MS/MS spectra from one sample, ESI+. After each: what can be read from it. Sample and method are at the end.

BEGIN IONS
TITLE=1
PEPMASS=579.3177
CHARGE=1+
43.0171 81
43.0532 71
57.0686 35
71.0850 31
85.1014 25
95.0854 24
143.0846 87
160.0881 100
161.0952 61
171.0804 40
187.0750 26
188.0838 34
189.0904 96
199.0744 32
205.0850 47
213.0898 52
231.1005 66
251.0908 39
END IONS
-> Ion C31H47O10+, likely [M+H]+ of C31H46O10; structure open. (p = 0.76). Observed at 4.9 min.

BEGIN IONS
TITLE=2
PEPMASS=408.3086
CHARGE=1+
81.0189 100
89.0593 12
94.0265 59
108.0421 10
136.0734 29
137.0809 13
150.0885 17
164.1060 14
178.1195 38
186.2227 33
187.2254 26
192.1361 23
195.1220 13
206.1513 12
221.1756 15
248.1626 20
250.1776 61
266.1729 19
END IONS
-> Tentative composition C22H43NNaO4+. (p = 0.51). Observed at 4.9 min.

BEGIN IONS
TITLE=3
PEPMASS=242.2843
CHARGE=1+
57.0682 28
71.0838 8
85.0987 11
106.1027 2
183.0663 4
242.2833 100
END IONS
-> Composition C16H36N+; not identified further. This scan alone may not settle the call. Observed at 5.0 min.

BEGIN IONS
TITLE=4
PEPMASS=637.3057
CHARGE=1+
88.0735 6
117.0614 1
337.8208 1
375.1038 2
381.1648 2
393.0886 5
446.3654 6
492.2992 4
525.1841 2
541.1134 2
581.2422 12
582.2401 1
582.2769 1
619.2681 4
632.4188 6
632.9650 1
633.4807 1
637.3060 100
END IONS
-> Mass differences fit C4H8 to 581.2422. Tentative composition C33H51O8P2+. This scan alone may not settle the call. Observed at 5.0 min.

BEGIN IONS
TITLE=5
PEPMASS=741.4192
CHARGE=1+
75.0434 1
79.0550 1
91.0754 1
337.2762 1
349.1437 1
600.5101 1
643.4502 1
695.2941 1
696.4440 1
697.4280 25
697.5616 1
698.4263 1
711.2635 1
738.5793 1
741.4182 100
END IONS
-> Mass differences fit CO2 to 697.4280. Tentative composition C40H62NaO11+. This scan alone may not settle the call. (p = 0.75). Observed at 5.1 min.

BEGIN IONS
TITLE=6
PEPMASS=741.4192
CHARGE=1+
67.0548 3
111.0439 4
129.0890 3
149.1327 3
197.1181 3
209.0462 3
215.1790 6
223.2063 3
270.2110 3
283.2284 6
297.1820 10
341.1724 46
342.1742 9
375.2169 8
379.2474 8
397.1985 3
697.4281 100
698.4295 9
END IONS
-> Mass differences fit CO2 to 697.4281. Tentative composition C40H62NaO11+. This scan alone may not settle the call. (p = 0.70). Observed at 5.1 min.

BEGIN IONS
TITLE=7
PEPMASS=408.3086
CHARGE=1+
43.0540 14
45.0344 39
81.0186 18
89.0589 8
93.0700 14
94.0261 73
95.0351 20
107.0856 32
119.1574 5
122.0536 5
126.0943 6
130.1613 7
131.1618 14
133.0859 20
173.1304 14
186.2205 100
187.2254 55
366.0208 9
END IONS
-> Fragments with one fitting formula: 133.0859 C6H13O3+, 107.0856 C8H11+, 93.0700 C7H9+. Possible markers: 133.0859 (polyethylene glycol unit). Observed at 5.1 min.

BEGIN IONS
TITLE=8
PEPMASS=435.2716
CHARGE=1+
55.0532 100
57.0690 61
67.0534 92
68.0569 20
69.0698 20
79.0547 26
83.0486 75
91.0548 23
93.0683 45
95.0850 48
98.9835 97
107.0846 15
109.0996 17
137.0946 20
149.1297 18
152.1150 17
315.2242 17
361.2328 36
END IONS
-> Ion C23H40NaO6+, likely [M+Na]+ of C23H40O6; structure open. This scan alone may not settle the call. (p = 0.87). Observed at 5.2 min.

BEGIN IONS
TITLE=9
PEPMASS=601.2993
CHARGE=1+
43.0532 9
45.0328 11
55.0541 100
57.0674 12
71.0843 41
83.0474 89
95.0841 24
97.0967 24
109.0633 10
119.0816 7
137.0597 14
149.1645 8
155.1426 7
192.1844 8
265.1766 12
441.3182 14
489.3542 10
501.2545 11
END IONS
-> Ion C31H46NaO10+, likely [M+Na]+ of C31H46O10; structure open. This scan alone may not settle the call. (p = 0.86). Observed at 5.2 min.
Structure candidates for C31H46O10 [M+Na]+, most likely first: CC=C(C)C(=O)OC(c1cc(OC)c2c(c1)OCO2)C(C)OC(=O)C(C)(O)C(C)OC(=O)CCCCCCCCC (in silico), p=18% | not listed, p=82%

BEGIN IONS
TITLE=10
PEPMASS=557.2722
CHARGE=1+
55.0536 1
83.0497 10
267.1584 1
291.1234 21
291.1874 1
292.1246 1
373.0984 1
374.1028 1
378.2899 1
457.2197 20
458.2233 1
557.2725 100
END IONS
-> Tentative composition C29H42NaO9+. This scan alone may not settle the call. (p = 0.72). Observed at 5.2 min.

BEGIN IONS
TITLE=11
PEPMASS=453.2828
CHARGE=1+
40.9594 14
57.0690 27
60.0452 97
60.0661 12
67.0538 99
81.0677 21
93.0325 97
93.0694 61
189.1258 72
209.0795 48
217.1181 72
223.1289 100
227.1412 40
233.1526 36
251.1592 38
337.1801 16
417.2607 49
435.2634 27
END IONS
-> Mass differences fit 2 H2O to 417.2607. Tentative composition C23H42NaO7+. Another ion of the same compound would help confirm this. (p = 0.79). Observed at 5.2 min.

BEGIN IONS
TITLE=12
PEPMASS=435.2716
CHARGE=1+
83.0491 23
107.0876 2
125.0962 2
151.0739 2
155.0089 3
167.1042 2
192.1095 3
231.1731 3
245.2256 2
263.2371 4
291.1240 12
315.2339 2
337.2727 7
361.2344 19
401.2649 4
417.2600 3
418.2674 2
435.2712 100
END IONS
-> Mass differences fit H2O to 417.2600. Ion C23H40NaO6+, likely [M+Na]+ of C23H40O6; structure open. This scan alone may not settle the call. (p = 0.87). Observed at 5.2 min.

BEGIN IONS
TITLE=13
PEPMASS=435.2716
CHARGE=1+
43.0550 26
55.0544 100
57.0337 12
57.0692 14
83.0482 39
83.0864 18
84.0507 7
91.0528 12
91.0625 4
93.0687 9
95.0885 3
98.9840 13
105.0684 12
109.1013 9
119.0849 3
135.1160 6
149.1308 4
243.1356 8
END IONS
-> Ion C23H40NaO6+, likely [M+Na]+ of C23H40O6; structure open. This scan alone may not settle the call. (p = 0.87). Observed at 5.2 min.

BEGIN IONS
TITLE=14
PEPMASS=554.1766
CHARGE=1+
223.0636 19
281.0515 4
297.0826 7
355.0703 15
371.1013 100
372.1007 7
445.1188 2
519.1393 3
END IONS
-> Reads as siloxane background ion. (p = 0.95). Observed at 5.2 min.

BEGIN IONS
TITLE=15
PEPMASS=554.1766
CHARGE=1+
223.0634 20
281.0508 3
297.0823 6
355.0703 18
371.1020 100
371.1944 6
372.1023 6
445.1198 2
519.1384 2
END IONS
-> Reads as siloxane background ion. (p = 0.95). Observed at 5.3 min.

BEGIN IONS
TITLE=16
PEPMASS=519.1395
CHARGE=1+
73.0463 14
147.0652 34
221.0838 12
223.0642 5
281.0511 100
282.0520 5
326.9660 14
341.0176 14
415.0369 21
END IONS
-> Reads as siloxane background ion. (p = 0.95). Observed at 5.3 min.

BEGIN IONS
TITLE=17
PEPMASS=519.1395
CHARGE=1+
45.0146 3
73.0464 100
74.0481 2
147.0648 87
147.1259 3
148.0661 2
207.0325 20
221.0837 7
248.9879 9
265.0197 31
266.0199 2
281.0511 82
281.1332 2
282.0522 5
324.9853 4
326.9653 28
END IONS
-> Reads as siloxane background ion. (p = 0.95). Observed at 5.3 min.

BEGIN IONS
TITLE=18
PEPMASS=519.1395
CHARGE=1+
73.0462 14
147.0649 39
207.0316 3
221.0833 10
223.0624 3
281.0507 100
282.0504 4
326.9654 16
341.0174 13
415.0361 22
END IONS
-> Reads as siloxane background ion. (p = 0.95). Observed at 5.3 min.

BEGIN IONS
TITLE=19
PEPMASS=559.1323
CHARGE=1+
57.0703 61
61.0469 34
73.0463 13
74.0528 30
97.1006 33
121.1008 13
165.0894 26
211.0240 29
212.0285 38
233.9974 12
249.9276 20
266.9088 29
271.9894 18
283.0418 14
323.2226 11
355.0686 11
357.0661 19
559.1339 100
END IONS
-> Fragments with one fitting formula: 121.1008 C9H13+, 97.1006 C7H13+, 57.0703 C4H9+. Observed at 5.4 min.

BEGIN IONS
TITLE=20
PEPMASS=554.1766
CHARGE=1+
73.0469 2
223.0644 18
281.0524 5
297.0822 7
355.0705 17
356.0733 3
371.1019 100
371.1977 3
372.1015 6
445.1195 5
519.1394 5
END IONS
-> Reads as siloxane background ion. (p = 0.95). Observed at 5.4 min.

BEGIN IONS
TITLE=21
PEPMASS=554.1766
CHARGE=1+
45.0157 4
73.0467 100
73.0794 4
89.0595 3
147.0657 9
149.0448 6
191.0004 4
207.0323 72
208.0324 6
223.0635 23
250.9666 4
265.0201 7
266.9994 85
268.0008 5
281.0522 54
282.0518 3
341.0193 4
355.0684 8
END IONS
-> Reads as siloxane background ion. (p = 0.95). Observed at 5.4 min.

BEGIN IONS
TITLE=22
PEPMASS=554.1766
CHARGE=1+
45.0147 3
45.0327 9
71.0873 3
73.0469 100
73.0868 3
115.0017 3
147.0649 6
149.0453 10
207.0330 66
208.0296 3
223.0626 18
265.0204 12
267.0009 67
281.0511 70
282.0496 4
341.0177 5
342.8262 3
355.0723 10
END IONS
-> Reads as siloxane background ion. (p = 0.95). Observed at 5.4 min.

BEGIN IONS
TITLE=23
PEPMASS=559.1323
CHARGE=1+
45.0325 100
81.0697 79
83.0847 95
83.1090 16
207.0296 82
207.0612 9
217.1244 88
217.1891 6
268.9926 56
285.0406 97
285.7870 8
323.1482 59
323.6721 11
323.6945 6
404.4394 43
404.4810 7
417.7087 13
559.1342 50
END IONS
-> Fragments with one fitting formula: 83.0847 C6H11+, 81.0697 C6H9+, 45.0325 C2H5O+. Observed at 5.5 min.

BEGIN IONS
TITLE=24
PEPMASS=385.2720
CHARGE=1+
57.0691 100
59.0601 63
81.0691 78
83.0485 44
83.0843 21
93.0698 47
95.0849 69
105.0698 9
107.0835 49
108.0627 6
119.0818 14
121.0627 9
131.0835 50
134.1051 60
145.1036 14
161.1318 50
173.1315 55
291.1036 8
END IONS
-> Tentative composition C25H37O3+. This scan alone may not settle the call. (p = 0.71). Observed at 5.5 min.
Structure candidates, most likely first: CC1CC2C3CCC4=CC(=O)CCC4(CC4CCCCO4)C3CCC2(C)C1=O as [M+H]+, p=9% | C=C1CCC2OC2(C)C(OC(=O)C=C(C)C)C=CC(C)(CCC=C(C)C)CC1O as [M+H-H2O]+, p=4% | CCOC1(C(C)=O)CCC2C3C=CC(=CC=O)C(C)(C4CC4C)C3CCC21C as [M+H]+, p=3% | not listed, p=84%

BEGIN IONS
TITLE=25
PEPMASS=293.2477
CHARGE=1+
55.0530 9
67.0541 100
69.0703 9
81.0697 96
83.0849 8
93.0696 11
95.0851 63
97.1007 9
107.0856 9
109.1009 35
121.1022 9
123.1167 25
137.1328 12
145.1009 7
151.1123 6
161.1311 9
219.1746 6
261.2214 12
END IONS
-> Mass differences fit CH4O to 261.2214. A weak lead: FA 18:3 methyl ester, C19H32O2, [M+H]+. (p = 0.83). Observed at 5.5 min.

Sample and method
Source: Thapsia garganica
Preparation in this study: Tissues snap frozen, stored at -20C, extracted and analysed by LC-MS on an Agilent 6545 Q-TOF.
Title: Thapsia Chemical Defense
Accession: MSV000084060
